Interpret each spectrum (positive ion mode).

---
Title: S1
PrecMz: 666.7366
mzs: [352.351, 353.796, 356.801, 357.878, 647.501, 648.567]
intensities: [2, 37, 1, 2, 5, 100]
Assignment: Likely inorganic or metal-containing ion. Estimated probability 0.65. RT 73.5 min.

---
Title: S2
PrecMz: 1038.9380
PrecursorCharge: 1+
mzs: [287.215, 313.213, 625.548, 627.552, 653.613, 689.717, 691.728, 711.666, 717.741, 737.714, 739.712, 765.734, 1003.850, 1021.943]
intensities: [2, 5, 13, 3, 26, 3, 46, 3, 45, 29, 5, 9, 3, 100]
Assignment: Ion formula probably C67H124NO6+. Estimated probability 0.75. RT 73.7 min.
Fragment ions: 1021.943 = C67H123NO5+• | 765.734 = C49H97O5+ | 737.714 = C51H93O2+ | 653.613 = C44H79NO2+•

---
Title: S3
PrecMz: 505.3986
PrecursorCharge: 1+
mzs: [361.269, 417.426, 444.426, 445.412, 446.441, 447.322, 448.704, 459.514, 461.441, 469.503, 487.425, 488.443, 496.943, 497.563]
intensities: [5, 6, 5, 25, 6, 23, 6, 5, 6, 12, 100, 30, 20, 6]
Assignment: Ion formula probably C30H53N2O4+. This scan alone may not settle the call. RT 75.8 min.

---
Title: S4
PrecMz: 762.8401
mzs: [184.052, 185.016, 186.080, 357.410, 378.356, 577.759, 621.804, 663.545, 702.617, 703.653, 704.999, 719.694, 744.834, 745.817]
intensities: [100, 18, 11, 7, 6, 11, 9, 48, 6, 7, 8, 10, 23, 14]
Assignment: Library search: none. Formula: undetermined. Precursor loses NH3 to 745.817, H2O to 744.834. RT 77.3 min.

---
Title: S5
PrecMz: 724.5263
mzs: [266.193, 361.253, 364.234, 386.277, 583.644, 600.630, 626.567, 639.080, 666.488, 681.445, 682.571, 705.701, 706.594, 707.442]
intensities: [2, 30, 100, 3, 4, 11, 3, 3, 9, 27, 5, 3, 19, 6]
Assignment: Ion formula C41H75NO7P+; adduct and structure open. This scan alone may not settle the call. RT 77.9 min.

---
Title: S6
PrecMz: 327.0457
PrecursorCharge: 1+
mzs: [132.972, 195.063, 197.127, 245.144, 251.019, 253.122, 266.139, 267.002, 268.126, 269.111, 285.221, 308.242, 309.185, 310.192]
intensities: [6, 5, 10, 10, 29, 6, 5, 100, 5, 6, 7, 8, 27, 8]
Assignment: Ion formula probably C13H15N2O4S2+. Estimated probability 0.69. RT 80.0 min.
Candidates for C13H14N2O4S2 [M+H]+, with the chance of each: 0.10 Gliotoxin, CN1C(=O)C23CC4=CC=CC(O)C4N2C(=O)C1(CO)SS3 | 0.90 none of these
Fragment ions: 267.002 = C11H9NO3S2+• | 251.019 = C12H11O2S2+

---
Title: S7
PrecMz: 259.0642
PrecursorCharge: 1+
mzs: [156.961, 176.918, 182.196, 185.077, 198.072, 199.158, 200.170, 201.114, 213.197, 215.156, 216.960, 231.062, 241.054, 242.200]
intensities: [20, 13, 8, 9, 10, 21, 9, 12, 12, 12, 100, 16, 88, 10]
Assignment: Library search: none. Formula: undetermined. Precursor loses H2O to 241.054. RT 82.1 min.

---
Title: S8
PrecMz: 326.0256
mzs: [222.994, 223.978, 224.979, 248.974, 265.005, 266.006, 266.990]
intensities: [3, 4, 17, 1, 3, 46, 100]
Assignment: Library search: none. Ranked ion formulas (unconfirmed): C12H12N3O4S2+ (90% of fragment height). Top candidate: [M+H]+ of C12H11N3O4S2. Assuming C12H12N3O4S2+: fragments: 266.990 C10H7N2O3S2+, 266.006 C10H8N3O2S2+, 224.979 C8H5N2O2S2+, 223.978 C4H6N3O4S2+. Precursor loses C2H4O2 to 266.006. RT 83.2 min.

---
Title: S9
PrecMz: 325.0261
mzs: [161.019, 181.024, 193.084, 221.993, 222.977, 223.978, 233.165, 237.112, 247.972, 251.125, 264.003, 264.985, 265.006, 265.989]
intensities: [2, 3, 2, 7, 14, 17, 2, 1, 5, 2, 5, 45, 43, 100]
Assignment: Likely metal adduct ion. Estimated probability 0.52. RT 83.3 min.

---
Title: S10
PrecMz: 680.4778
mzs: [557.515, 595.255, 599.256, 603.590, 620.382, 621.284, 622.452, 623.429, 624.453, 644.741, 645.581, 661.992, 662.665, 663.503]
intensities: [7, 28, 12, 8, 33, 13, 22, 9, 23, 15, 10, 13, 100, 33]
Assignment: Ion formula probably C42H67NO4P+. Another ion of the same compound would help confirm this. RT 85.4 min.

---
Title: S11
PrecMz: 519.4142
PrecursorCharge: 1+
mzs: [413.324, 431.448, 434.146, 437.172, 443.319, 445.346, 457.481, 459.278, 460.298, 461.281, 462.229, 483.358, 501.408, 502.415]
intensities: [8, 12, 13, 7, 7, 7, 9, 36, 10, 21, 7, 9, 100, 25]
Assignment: Ion formula probably C31H55N2O4+. RT 85.7 min.

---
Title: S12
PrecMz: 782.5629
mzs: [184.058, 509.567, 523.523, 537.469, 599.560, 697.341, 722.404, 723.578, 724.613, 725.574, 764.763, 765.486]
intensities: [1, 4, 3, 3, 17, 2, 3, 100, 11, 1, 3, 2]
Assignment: Ion formula probably C44H81NO8P+. RT 88.2 min.

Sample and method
Source: Homo sapiens
MS platform: LTQ Orbitrap Velos
Study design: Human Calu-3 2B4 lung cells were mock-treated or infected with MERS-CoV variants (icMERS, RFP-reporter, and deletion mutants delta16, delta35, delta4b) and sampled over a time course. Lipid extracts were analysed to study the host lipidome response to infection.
Time: 0 hours
Method: lipidomics, positive mode
Treatment: icMERS-CoV infection
Material: Calu-3 2B4 cells
Project: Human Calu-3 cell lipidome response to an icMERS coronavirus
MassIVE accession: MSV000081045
